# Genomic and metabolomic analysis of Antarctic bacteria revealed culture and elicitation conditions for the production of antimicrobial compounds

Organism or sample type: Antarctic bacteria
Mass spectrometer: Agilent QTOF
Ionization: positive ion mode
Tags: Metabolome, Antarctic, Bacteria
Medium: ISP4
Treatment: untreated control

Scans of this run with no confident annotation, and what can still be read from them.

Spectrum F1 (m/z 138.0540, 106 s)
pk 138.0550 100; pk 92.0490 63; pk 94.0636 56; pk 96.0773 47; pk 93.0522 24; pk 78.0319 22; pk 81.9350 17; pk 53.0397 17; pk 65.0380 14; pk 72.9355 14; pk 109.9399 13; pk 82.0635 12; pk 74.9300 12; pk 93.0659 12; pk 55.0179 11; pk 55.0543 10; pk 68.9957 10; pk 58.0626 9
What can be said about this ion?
Main product ions: 94.0636 C6H8N+, 92.0490 C6H6N+, 65.0380 C5H5+, 53.0397 C4H5+. Composition C7H8NO2+; not identified further.

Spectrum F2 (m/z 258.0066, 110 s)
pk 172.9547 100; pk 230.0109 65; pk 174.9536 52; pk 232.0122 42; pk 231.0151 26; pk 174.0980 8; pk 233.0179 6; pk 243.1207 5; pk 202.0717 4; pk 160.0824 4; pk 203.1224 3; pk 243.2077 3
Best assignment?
Main product ions: 230.0109 C10H10Cl2NO+, 172.9547 C7H3Cl2O+. Best ion formula, uncertain: C11H10Cl2NO2+.
Chance of each structure for C11H11Cl2NO3 [M+H-H2O]+: 2-[(3,5-dichlorobenzoyl)amino]-2-methylpropanoic acid, CC(C)(NC(=O)c1cc(Cl)cc(Cl)c1)C(=O)O (0.08) | 2-[(2,5-dichlorobenzoyl)amino]-2-methylpropanoic acid, CC(C)(NC(=O)c1cc(Cl)ccc1Cl)C(=O)O (0.05) | 2-[(2,3-dichlorobenzoyl)amino]-2-methylpropanoic acid, CC(C)(NC(=O)c1cccc(Cl)c1Cl)C(=O)O (0.04) | 2-[(2,6-dichlorobenzoyl)amino]-2-methylpropanoic acid, CC(C)(NC(=O)c1c(Cl)cccc1Cl)C(=O)O (0.04) | other (0.79)

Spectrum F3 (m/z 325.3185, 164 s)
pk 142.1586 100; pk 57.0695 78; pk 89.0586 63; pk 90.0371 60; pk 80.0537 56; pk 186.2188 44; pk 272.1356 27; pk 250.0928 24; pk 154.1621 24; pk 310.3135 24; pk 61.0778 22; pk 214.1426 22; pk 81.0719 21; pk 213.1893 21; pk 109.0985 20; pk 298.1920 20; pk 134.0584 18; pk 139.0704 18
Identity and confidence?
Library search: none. No formula scored well. Small ions: 142.1586 C9H20N+, 89.0586 C4H9O2+, 57.0695 C4H9+. Often a marker: 89.0586 (polyethylene glycol unit); isomers are possible.

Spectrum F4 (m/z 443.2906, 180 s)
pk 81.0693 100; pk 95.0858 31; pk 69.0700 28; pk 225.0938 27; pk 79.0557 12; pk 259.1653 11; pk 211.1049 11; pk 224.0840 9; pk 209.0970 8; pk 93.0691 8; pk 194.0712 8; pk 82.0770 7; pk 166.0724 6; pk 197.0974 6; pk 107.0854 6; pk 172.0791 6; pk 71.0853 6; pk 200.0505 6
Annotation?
Best ion formula, uncertain: C31H39O2+.
Chance of each structure for C31H40O3 [M+H-H2O]+: CC(=O)c1ccc(C#CC2(O)CCC3(C)C(CCC4C3CCC3(C)C(C(C)=O)CCC43)C2)cc1 (0.14) | 2,3-epoxymenatetrenone, CC(C)=CCCC(C)=CCCC(C)=CCCC(C)=CCC12OC1(C)C(=O)c1ccccc1C2=O (0.09) | other (0.77)

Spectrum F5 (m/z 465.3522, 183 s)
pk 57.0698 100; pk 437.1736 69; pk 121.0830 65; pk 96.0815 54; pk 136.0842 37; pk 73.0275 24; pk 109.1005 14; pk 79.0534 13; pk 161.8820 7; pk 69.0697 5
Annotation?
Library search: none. No formula scored well. Small ions: 96.0815 C6H10N+, 73.0275 C3H5O2+, 57.0698 C4H9+.

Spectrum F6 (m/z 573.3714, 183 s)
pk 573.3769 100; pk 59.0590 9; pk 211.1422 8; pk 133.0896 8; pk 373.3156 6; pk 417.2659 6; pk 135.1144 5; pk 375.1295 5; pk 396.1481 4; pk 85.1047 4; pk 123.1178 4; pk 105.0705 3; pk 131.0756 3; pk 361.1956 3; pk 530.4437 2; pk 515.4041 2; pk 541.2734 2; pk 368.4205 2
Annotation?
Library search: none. No formula scored well. Small ions: 123.1178 C9H15+, 59.0590 C2H7N2+.

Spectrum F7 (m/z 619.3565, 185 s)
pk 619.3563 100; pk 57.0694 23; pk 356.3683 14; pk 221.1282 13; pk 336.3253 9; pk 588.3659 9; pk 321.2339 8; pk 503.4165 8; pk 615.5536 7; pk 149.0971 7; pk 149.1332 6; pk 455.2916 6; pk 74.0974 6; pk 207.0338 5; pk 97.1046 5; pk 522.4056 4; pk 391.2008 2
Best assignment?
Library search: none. No formula scored well. Small ions: 149.1332 C11H17+, 74.0974 C4H12N+, 57.0694 C4H9+.

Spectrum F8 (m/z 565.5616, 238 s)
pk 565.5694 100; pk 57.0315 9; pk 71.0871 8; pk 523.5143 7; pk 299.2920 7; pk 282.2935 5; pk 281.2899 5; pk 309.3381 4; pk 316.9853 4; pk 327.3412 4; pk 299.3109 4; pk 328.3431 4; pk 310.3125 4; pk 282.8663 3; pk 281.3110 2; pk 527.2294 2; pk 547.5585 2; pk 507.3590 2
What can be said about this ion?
Composition C36H73N2O2+; not identified further. This scan alone may not settle the call.
